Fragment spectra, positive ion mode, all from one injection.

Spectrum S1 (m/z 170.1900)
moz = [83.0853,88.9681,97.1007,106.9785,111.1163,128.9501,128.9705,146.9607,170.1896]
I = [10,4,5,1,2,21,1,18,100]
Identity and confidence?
Tentative composition C11H24N+. This spectrum alone may not be enough to confirm it. Eluted at 796 s.

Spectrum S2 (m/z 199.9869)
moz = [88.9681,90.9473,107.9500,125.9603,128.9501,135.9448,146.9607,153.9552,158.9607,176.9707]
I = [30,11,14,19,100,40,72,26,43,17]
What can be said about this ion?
Likely inorganic or metal-containing ion. Estimated probability 0.80. Eluted at 799 s.

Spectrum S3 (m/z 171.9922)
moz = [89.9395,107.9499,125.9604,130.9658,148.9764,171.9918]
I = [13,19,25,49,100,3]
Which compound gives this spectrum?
Likely inorganic or metal-containing ion. Estimated probability 0.80. Eluted at 808 s.

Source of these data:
Source given for the study: environmental samples
Mass spectrometer: Q Exactive
Method: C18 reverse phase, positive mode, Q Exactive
Material: soil dissolved organic matter
Setting: Amazon rain-forest soil
Extract: solid phase extraction (PPL), methanol
Data set: Soil DOM
